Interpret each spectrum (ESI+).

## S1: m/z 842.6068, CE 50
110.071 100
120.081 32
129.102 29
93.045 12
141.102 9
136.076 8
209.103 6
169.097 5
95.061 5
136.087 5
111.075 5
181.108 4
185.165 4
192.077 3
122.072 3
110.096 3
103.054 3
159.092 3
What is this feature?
By mass alone: 141.102 C7H13N2O+, 129.102 C6H13N2O+, 120.081 C8H10N+, 110.071 C5H8N3+, 93.045 C5H5N2+. Often a marker: 120.081 (phenylalanine immonium), 110.071 (histidine immonium); isomers are possible. The spectrum may be mixed. RT = 979 s

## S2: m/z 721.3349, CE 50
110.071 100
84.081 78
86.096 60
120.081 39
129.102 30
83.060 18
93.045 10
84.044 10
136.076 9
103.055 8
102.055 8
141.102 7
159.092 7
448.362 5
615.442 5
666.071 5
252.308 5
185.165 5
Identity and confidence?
By mass alone: 129.102 C6H13N2O+, 120.081 C8H10N+, 110.071 C5H8N3+, 86.096 C5H12N+, 84.081 C5H10N+. Often a marker: 120.081 (phenylalanine immonium), 110.071 (histidine immonium), 86.096 (leucine or isoleucine immonium); isomers are possible. The spectrum may be mixed. RT = 980 s

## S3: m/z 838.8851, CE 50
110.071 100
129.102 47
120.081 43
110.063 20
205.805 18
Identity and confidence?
By mass alone: 129.102 C6H13N2O+, 120.081 C8H10N+. Often a marker: 120.081 (phenylalanine immonium); isomers are possible. The spectrum may be mixed. RT = 981 s

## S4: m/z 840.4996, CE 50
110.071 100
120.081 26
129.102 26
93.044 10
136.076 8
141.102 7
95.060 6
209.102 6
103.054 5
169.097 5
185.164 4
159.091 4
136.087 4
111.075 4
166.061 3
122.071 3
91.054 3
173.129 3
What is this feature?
By mass alone: 136.076 C8H10NO+, 129.102 C6H13N2O+, 120.081 C8H10N+, 110.071 C5H8N3+, 93.044 C5H5N2+. Often a marker: 120.081 (phenylalanine immonium), 110.071 (histidine immonium); isomers are possible. The spectrum may be mixed. RT = 981 s

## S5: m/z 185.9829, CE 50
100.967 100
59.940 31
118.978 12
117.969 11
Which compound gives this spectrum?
Reads as inorganic or metal-containing ion. RT = 982 s

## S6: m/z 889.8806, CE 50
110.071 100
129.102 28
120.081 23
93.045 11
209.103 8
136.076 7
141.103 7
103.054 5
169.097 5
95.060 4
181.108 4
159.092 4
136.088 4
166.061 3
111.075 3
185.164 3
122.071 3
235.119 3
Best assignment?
By mass alone: 136.076 C8H10NO+, 129.102 C6H13N2O+, 120.081 C8H10N+, 110.071 C5H8N3+, 93.045 C5H5N2+. Often a marker: 120.081 (phenylalanine immonium), 110.071 (histidine immonium); isomers are possible. The spectrum may be mixed. RT = 982 s

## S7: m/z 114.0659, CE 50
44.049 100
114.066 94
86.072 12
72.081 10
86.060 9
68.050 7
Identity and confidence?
Precursor loses CO to 86.072. [M+H]+ of C4H7N3O, probably Creatinine, CN1CC(=O)NC1=N. Likely class: Carboxylic acids and derivatives. RT = 981 s.
Chance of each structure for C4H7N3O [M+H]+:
Creatinine, CN1CC(=O)NC1=N: 0.87
none of these: 0.13

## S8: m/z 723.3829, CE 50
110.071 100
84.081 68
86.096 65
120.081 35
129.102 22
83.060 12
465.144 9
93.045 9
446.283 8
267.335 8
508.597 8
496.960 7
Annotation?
By mass alone: 129.102 C6H13N2O+, 120.081 C8H10N+, 110.071 C5H8N3+, 86.096 C5H12N+, 84.081 C5H10N+. Often a marker: 120.081 (phenylalanine immonium), 110.071 (histidine immonium), 86.096 (leucine or isoleucine immonium); isomers are possible. The spectrum may be mixed. RT = 981 s

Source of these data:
Instrument: Thermo Orbitrap Exploris 240
Run type: pooled QC
Sample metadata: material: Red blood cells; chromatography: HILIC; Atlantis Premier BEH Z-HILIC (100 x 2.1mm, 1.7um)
Dataset: A Metabolite-Based Resistance Mechanism Against Malaria
Accession: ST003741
